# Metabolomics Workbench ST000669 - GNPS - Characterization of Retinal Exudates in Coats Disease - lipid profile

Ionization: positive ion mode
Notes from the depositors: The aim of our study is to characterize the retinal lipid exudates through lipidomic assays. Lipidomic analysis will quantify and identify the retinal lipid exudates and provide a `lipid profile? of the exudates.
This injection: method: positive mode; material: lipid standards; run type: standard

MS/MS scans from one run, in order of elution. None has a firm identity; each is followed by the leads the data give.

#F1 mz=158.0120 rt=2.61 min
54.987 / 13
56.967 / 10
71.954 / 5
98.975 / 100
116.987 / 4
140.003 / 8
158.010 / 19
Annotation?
Likely inorganic or metal-containing ion.

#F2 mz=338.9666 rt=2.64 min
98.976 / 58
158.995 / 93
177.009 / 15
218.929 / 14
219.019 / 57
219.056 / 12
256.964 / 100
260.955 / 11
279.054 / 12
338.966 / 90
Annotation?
Likely inorganic or metal-containing ion. This scan alone may not settle the call.

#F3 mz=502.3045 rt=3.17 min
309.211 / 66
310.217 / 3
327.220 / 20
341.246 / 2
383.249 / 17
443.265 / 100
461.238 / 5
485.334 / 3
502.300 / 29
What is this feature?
Ranked ion formulas (unconfirmed): C22H50NO7P2+, score 0.10.

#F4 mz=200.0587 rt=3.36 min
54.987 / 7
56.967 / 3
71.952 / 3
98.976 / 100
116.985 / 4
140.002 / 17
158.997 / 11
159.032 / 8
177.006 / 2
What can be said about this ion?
Reads as calcium adduct ion (CaC7H14NO3+).

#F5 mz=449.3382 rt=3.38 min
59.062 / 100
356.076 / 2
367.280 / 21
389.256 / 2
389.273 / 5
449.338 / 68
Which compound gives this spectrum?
Composition C26H45N2O4+; not identified further. Another ion of the same compound would help confirm this. Much of the strong signal is not assigned to this ion.

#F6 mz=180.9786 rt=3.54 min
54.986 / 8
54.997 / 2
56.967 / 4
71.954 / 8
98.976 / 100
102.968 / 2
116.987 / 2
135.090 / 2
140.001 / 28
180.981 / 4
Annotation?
Likely inorganic or metal-containing ion.

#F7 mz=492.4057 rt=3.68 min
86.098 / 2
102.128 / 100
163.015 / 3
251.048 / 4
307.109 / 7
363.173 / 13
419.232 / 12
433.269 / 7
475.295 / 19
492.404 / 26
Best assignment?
Ranked ion formulas (unconfirmed): C30H54NO4+, score 0.16. Small ions: 102.128 C6H16N+.

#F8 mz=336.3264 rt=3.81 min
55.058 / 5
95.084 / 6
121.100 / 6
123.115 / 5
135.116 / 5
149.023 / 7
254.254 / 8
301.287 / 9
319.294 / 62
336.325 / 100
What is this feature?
Best ion formula, uncertain: C22H42NO+.

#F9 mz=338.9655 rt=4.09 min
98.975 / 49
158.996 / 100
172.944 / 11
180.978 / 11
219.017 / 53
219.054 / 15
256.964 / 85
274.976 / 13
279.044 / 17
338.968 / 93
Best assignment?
Likely inorganic or metal-containing ion.

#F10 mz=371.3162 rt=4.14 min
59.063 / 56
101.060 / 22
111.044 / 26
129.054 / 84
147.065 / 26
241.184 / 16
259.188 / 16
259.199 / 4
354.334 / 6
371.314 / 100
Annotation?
[M+H]+ of C22H42O4; best candidate, uncertain: Di(2-ethylhexyl) adipate, CCCCC(CC)COC(=O)CCCCC(=O)OCC(CC)CCCC. Likely class: Fatty Acyls. This scan alone may not settle the call.
Peak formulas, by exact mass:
371.314: precursor
259.188: C14H27O4+ loss of C8H16
147.065: C6H11O4+
129.054: C6H9O3+
111.044: C6H7O2+
101.060: C5H9O2+
Candidates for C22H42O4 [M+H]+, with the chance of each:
0.59 Di(2-ethylhexyl) adipate, CCCCC(CC)COC(=O)CCCCC(=O)OCC(CC)CCCC
0.04 bis(2,2,4-trimethylpentyl) hexanedioate, CC(C)CC(C)(C)COC(=O)CCCCC(=O)OCC(C)(C)CC(C)C
0.03 Dioctyl adipate, CCCCCCCCOC(=O)CCCCC(=O)OCCCCCCCC
0.34 something else

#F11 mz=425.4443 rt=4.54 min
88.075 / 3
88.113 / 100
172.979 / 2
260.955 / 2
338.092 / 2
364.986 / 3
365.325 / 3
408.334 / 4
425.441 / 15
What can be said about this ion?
Ranked ion formulas (unconfirmed): C27H57N2O+, score 0.22. Small ions: 88.113 C5H14N+.

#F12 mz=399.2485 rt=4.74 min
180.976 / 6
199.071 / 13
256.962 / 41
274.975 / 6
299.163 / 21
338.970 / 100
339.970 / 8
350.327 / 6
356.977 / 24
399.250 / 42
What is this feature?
Best ion formula, uncertain: C18H40O7P+. Much of the strong signal is not assigned to this ion.

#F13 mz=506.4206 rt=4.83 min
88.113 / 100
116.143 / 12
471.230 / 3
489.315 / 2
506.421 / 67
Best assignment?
Ranked ion formulas (unconfirmed): C31H56NO4+, score 0.75. Top candidate: [M+H]+ of C31H55NO4. If C31H56NO4+: fragments: 116.143 C7H18N+, 88.113 C5H14N+.

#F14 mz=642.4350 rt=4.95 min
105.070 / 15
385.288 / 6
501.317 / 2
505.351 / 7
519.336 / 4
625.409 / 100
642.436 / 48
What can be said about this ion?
Best ion formula, uncertain: C38H60NO7+.
Peak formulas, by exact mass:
642.436: precursor
625.409: C38H57O7+ loss of NH3
505.351: C30H49O6+ loss of C8H11NO
105.070: C8H9+
Candidates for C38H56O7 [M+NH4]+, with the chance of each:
0.10 CCCCCCCCCCCCCCCC(=O)OCC(O)C1OC(c2ccc(C)cc2)OC2COC(c3ccc(C)cc3)OC21 (in silico)
0.90 something else

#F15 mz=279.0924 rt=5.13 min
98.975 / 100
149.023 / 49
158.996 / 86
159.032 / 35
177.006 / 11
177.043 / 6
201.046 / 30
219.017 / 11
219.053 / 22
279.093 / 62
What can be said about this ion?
Likely metal adduct ion.

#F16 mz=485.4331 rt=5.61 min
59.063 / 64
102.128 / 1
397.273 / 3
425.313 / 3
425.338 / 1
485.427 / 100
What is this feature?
Best ion formula, uncertain: C28H57N2O4+. Another ion of the same compound would help confirm this.

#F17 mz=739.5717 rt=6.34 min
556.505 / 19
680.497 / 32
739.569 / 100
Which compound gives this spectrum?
Ion C40H81N2NaO6P+, likely [M+Na]+ of C40H81N2O6P; structure open.
Peak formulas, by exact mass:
739.569: precursor
680.497: C37H72NNaO6P+ loss of C3H9N

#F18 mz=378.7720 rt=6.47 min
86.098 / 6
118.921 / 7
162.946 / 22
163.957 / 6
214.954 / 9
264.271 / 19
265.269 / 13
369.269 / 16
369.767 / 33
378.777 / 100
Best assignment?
Likely inorganic or metal-containing ion.

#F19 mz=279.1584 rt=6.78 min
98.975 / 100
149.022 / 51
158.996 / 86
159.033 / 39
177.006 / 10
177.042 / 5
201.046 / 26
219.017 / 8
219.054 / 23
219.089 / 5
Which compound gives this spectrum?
Reads as calcium adduct ion (CaC10H27N2O4+).

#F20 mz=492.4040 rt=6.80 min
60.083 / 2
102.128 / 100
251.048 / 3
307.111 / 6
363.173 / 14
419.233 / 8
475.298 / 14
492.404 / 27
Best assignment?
Ranked ion formulas (unconfirmed): C30H54NO4+, score 0.51. Small ions: 102.128 C6H16N+.

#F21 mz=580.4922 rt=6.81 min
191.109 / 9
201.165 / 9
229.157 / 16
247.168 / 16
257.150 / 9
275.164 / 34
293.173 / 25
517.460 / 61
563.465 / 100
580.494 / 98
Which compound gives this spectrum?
Ion C35H66NO5+, likely [M+NH4]+ of C35H62O5; structure open.
Peak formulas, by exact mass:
580.494: precursor
563.465: C35H63O5+ loss of NH3
517.460: C34H61O3+ loss of CH5NO2
293.173: C17H25O4+
275.164: C17H23O3+
247.168: C16H23O2+
229.157: C16H21O+
201.165: C15H21+

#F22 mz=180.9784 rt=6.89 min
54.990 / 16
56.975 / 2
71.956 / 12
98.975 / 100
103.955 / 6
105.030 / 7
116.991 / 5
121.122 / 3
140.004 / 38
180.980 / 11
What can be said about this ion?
Likely inorganic or metal-containing ion.

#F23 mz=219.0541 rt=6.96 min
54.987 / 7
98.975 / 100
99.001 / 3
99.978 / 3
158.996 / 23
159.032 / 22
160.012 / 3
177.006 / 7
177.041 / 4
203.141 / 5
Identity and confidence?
Likely metal adduct ion.

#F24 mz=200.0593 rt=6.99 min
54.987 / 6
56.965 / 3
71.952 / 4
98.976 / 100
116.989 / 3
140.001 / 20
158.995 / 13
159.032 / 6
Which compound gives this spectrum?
Reads as calcium adduct ion (CaC7H14NO3+).

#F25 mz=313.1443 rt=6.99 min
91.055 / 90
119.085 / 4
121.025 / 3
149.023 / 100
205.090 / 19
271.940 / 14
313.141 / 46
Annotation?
[M+H]+ of C19H20O4; probably Benzyl butyl phthalate, CCCCOC(=O)c1ccccc1C(=O)OCc1ccccc1 or a near isomer.
Peak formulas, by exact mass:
313.141: precursor
149.023: C8H5O3+ loss of C11H16O
119.085: C9H11+ loss of C10H10O4
91.055: C7H7+
Candidates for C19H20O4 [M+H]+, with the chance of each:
0.45 Benzyl butyl phthalate, CCCCOC(=O)c1ccccc1C(=O)OCc1ccccc1
0.55 something else

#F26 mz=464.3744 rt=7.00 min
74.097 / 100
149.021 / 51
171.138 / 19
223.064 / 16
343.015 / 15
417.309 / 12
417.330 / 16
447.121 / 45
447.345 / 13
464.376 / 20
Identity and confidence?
Neutral losses: NH3 to 447.345. Small ions: 74.097 C4H12N+.

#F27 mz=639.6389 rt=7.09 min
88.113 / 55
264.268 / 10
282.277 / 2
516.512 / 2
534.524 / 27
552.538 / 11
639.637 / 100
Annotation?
Ranked ion formulas (unconfirmed): C40H83N2O3+, score 0.50. Top candidate: [M+H]+ of C40H82N2O3. If C40H83N2O3+: main product ions: 552.538 C35H70NO3+, 282.277 C18H36NO+, 264.268 C18H34N+, 88.113 C5H14N+.

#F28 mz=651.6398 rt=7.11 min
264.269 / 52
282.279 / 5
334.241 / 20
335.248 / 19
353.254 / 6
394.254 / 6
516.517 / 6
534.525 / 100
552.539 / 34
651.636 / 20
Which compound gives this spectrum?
Likely the lipid Cer 41:2;O2 (C41H79NO3, [M+NH4]+).
Peak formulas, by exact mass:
651.636: precursor
534.525: C35H68NO2+ loss of C6H15NO
282.279: C18H36NO+
264.269: C18H34N+

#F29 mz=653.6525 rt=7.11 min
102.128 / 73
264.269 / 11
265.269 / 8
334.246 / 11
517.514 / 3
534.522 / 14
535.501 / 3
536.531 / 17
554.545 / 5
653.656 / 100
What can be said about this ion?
Ranked ion formulas (unconfirmed): C41H85N2O3+, score 0.20. Small ions: 102.128 C6H16N+.

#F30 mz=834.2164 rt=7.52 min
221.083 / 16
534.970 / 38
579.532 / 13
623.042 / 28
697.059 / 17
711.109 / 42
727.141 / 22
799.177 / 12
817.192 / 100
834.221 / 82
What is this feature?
Neutral losses: NH3 to 817.192, H2O + NH3 to 799.177.

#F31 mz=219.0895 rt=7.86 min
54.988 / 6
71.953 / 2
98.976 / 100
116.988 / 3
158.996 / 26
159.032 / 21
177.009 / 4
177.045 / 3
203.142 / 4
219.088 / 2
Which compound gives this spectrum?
Likely metal adduct ion.

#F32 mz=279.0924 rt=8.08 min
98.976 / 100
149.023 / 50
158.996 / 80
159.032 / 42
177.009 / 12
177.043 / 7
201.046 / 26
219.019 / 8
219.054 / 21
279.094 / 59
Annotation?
Likely metal adduct ion.

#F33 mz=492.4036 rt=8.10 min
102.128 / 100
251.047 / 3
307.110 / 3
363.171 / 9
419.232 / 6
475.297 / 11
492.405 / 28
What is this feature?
Ranked ion formulas (unconfirmed): C30H54NO4+, score 0.47. Small ions: 102.128 C6H16N+.

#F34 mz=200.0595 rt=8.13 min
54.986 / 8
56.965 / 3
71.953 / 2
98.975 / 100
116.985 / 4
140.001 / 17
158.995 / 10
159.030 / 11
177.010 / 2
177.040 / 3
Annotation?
Reads as calcium adduct ion (CaC7H14NO3+).
